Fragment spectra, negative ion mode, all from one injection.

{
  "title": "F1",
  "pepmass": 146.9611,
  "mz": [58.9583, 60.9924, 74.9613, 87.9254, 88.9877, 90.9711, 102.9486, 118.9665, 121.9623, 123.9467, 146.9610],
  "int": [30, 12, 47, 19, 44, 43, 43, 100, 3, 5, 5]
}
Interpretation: Likely inorganic or metal-containing ion. Estimated probability 0.80. The spectrum may be mixed. Retention time: 4.3 min. Collision energy 40.

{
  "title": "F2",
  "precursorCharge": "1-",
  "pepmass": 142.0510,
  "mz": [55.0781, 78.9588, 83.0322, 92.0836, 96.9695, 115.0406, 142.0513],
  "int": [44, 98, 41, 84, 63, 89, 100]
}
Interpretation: The ion is C6H8NO3-. A better scan would help confirm this. Some main peaks are unassigned, so the spectrum may be mixed. Retention time: 4.3 min. Collision energy 40.

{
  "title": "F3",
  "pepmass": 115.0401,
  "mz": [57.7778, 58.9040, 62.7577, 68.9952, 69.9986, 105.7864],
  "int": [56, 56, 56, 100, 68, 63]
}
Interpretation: Best ion formula, uncertain: C5H7O3-. Some main peaks are unassigned, so the spectrum may be mixed. Retention time: 4.4 min. Collision energy 40.

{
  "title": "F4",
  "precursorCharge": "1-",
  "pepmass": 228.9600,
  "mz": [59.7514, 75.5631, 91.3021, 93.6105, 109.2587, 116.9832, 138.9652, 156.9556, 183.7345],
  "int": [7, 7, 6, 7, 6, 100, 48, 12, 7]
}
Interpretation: Likely inorganic or metal-containing ion. Estimated probability 0.80. Retention time: 4.4 min. Collision energy 40.

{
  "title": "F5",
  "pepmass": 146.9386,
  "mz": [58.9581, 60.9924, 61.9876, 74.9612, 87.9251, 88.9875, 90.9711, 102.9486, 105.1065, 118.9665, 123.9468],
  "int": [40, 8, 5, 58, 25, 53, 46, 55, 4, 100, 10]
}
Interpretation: Likely inorganic or metal-containing ion. Estimated probability 0.80. The spectrum may be mixed. Retention time: 4.4 min. Collision energy 40.

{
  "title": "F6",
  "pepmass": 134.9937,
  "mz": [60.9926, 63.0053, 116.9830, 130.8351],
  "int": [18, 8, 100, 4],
  "ann": ["CHO3- loss of C2H2O3", "", "C3HO5- loss of H2O", ""]
}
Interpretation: Best ion formula, uncertain: C3H3O6-. Estimated probability 0.51. Retention time: 4.4 min. Collision energy 40.

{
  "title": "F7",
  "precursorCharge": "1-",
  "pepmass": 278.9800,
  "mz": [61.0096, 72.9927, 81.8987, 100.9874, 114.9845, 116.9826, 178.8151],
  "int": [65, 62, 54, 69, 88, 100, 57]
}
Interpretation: Likely inorganic or metal-containing ion. Estimated probability 0.80. Retention time: 4.4 min. Collision energy 40.

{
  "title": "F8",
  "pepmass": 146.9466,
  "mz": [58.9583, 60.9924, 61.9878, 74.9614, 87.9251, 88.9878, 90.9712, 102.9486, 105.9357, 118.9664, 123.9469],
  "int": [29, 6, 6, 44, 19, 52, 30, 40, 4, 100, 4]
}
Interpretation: Likely inorganic or metal-containing ion. Estimated probability 0.80. The spectrum may be mixed. Retention time: 4.4 min. Collision energy 40.

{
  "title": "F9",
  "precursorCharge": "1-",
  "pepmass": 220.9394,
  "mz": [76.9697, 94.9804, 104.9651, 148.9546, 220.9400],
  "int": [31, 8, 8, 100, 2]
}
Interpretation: Likely inorganic or metal-containing ion. Estimated probability 0.80. Retention time: 4.4 min. Collision energy 40.

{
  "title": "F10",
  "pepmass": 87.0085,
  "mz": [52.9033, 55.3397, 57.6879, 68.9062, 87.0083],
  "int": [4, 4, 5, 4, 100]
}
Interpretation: The ion is C3H3O3-. A better scan would help confirm this. Retention time: 4.4 min. Collision energy 40.

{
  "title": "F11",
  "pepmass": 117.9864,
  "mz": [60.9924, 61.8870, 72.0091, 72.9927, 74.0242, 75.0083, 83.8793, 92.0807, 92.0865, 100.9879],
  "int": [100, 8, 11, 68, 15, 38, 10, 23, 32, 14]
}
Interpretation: The ion is C3HO5-. What was isolated is the M+1 isotope of that ion. Estimated probability 0.94. Retention time: 4.5 min. Collision energy 40.

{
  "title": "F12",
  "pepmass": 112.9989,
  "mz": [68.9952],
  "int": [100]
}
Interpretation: Best ion formula, uncertain: C3HN2O3-. A better scan would help confirm this. Some main peaks are unassigned, so the spectrum may be mixed. The spectrum may be mixed. Retention time: 4.5 min. Collision energy 40.

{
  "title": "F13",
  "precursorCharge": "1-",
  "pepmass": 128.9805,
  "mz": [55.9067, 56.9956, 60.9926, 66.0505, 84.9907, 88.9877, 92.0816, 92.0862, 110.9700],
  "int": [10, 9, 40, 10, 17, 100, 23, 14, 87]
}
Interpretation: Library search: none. Formula: undetermined. Losses from the precursor: H2O to 110.9700, CO2 to 84.9907. Retention time: 4.5 min. Collision energy 40.

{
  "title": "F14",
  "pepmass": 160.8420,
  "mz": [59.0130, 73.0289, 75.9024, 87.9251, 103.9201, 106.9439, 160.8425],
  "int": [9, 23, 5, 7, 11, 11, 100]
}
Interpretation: Likely inorganic or metal-containing ion. A better scan would help confirm this. Estimated probability 0.78. Retention time: 4.5 min. Collision energy 40.

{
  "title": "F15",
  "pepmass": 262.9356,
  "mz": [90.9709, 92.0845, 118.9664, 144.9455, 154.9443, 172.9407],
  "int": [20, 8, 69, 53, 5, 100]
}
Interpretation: Likely inorganic or metal-containing ion. Estimated probability 0.80. Retention time: 4.5 min. Collision energy 40.

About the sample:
Organism or sample type: Canis lupus familiaris
Mass spectrometer: Thermo Q Exactive Orbitrap
Material: serum
Run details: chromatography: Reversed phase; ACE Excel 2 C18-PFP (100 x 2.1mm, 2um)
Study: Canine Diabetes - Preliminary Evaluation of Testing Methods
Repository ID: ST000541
